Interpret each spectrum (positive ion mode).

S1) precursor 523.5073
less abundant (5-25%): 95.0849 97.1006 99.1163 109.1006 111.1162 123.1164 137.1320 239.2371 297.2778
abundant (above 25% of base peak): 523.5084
Formula candidates: C34H67O3+, score 0.86. The first would be C34H66O3 as [M+H]+. If C34H67O3+: fragment formulas: 297.2778 C19H37O2+, 239.2371 C16H31O+, 137.1320 C10H17+, 123.1164 C9H15+, 111.1162 C8H15+, 109.1006 C8H13+, 99.1163 C7H15+, 97.1006 C7H13+, 95.0849 C7H11+. RT = 29.7 min

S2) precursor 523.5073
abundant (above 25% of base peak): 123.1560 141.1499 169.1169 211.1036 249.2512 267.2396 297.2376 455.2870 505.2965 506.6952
Ion formula probably C34H67O3+. This scan alone may not settle the call. RT = 29.7 min

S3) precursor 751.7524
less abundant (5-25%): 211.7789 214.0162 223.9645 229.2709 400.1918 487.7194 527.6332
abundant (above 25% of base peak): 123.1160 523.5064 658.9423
Ion formula probably C49H99O4+. This scan alone may not settle the call. RT = 29.7 min

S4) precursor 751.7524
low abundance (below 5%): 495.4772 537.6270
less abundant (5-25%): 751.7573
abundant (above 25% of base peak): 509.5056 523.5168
Ion formula probably C49H99O4+. This scan alone may not settle the call. Some main peaks are unassigned, so the spectrum may be mixed. RT = 29.7 min

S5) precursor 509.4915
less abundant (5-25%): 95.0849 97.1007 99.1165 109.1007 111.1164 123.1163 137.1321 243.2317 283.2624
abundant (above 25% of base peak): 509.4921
Ion formula probably C33H65O3+. RT = 29.7 min.
Annotated peaks: 509.4921 C33H65O3+ precursor | 283.2624 C18H35O2+ | 243.2317 C15H31O2+ | 137.1321 C10H17+ | 123.1163 C9H15+ | 111.1164 C8H15+ | 109.1007 C8H13+ | 99.1165 C7H15+ | 97.1007 C7H13+ | 95.0849 C7H11+

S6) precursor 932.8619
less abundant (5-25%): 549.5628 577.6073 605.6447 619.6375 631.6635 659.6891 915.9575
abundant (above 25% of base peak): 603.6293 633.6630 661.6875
Ion formula probably C59H114NO6+. RT = 29.7 min

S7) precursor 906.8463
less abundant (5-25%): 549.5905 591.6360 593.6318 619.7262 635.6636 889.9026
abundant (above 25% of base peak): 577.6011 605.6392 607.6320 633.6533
Ion formula probably C57H112NO6+. RT = 29.7 min

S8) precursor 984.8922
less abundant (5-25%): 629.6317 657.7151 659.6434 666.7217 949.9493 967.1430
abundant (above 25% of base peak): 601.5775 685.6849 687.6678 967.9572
The ion is C63H118NO6+. RT = 29.8 min

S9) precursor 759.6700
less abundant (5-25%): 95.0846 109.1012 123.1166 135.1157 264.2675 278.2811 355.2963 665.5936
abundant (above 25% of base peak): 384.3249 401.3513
By mass alone: 135.1157 C10H15+, 123.1166 C9H15+, 109.1012 C8H13+, 95.0846 C7H11+. RT = 29.8 min

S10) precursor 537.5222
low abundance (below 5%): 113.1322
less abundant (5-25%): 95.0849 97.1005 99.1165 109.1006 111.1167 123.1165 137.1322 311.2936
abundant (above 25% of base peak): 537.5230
Formula candidates: C35H69O3+, score 0.86. The first would be C35H68O3 as [M+H]+. If C35H69O3+: peaks explained: 311.2936 C20H39O2+, 137.1322 C10H17+, 123.1165 C9H15+, 113.1322 C8H17+, 111.1167 C8H15+, 109.1006 C8H13+, 99.1165 C7H15+, 97.1005 C7H13+, 95.0849 C7H11+. RT = 29.8 min

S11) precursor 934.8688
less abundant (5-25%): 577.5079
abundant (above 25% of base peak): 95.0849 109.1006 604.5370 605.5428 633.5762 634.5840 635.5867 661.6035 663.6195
Ion formula probably C59H114NO6+. What was isolated is the M+2 isotope of that ion. RT = 29.8 min

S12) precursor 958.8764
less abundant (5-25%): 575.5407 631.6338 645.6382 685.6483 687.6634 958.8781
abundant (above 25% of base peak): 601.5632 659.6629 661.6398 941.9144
Ion formula probably C61H116NO6+. RT = 29.8 min

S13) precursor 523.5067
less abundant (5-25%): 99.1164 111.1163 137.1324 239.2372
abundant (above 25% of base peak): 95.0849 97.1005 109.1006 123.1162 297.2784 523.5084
Formula candidates: C34H67O3+, score 0.80. The first would be C34H66O3 as [M+H]+. If C34H67O3+: peaks explained: 297.2784 C19H37O2+, 239.2372 C16H31O+, 137.1324 C10H17+, 123.1162 C9H15+, 111.1163 C8H15+, 109.1006 C8H13+, 99.1164 C7H15+, 97.1005 C7H13+, 95.0849 C7H11+. RT = 29.8 min

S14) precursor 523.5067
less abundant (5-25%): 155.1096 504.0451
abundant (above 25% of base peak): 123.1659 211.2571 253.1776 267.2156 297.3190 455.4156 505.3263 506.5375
Ion formula probably C34H67O3+. This scan alone may not settle the call. RT = 29.8 min

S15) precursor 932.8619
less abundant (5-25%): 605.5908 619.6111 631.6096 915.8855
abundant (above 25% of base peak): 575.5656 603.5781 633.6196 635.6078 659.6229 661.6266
Ion formula probably C59H114NO6+. RT = 29.9 min

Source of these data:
Source given for the study: soil microbial community
MS platform: LTQ Orbitrap Velos Pro
Study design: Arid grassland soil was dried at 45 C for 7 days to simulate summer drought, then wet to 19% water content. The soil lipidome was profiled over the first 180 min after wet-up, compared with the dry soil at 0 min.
Time: 30 min after wet-up
Material: arid grassland soil
Treatment: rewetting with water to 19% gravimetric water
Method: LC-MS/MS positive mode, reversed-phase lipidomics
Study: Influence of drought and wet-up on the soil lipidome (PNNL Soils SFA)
